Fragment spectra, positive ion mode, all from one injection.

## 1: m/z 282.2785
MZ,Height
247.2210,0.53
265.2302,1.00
Ion formula probably C18H36NO+. A better scan would help confirm this. Some main peaks are unassigned, so the spectrum may be mixed. It comes off at 4623 s.

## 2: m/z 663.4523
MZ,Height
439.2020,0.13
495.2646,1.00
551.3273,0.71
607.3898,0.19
Tentatively Tris(2,4-di-tert-butylphenyl)phosphate, CC(C)(C)c1ccc(OP(=O)(Oc2ccc(C(C)(C)C)cc2C(C)(C)C)Oc2ccc(C(C)(C)C)cc2C(C)(C)C)c(C(C)(C)C)c1 (C42H63O4P, [M+H]+). Class: Organic phosphoric acids and derivatives. It comes off at 4625 s.
Assigned peaks: 439.2020: C26H32O4P+; 495.2646: C30H40O4P+; 551.3273: C34H48O4P+; 607.3898: C38H56O4P+
Possible structures for C42H63O4P [M+H]+ (probability): Tris(2,4-di-tert-butylphenyl)phosphate, CC(C)(C)c1ccc(OP(=O)(Oc2ccc(C(C)(C)C)cc2C(C)(C)C)Oc2ccc(C(C)(C)C)cc2C(C)(C)C)c(C(C)(C)C)c1 54%; tris(3,5-ditert-butylphenyl) phosphate, CC(C)(C)c1cc(OP(=O)(Oc2cc(C(C)(C)C)cc(C(C)(C)C)c2)Oc2cc(C(C)(C)C)cc(C(C)(C)C)c2)cc(C(C)(C)C)c1 4%; none of these 42%

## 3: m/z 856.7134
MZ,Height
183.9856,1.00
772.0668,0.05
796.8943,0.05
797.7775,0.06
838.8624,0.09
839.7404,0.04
Ion formula probably C50H99NO7P+. A better scan would help confirm this. Some main peaks are unassigned, so the spectrum may be mixed. It comes off at 4627 s.

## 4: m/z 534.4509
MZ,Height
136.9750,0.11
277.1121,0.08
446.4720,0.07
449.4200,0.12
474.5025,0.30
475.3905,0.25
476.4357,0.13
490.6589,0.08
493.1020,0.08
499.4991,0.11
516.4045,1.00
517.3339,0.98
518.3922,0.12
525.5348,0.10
Ion formula probably C33H60NO4+. Some main peaks are unassigned, so the spectrum may be mixed. It comes off at 4628 s.

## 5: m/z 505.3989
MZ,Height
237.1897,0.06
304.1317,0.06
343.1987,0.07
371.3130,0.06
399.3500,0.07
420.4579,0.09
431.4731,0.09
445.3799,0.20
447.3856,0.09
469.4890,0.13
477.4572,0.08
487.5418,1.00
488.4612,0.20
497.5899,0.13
Ion formula probably C30H53N2O4+. A better scan would help confirm this. It comes off at 4632 s.

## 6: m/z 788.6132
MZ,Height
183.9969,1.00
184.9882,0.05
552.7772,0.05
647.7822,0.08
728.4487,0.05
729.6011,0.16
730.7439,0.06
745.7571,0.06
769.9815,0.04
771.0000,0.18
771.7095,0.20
Ion formula probably C44H87NO8P+. A better scan would help confirm this. Some main peaks are unassigned, so the spectrum may be mixed. It comes off at 4636 s.

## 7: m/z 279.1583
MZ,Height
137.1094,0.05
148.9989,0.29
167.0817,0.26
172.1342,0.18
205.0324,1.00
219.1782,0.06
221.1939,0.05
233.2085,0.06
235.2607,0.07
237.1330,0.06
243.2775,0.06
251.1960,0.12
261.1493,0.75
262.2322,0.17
Ion formula probably C16H23O4+. Some main peaks are unassigned, so the spectrum may be mixed. It comes off at 4642 s.

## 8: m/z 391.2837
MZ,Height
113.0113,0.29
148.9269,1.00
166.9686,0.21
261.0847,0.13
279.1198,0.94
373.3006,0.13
Ion formula probably C24H39O4+. A better scan would help confirm this. Some main peaks are unassigned, so the spectrum may be mixed. It comes off at 4650 s.

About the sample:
Organism or sample type: Homo sapiens
Mass spectrometer: LTQ Orbitrap Velos
Time: 3 hours
Treatment: MERS-CoV delta35 mutant infection
Method: lipidomics, positive mode
Material: Calu-3 2B4 cells
Data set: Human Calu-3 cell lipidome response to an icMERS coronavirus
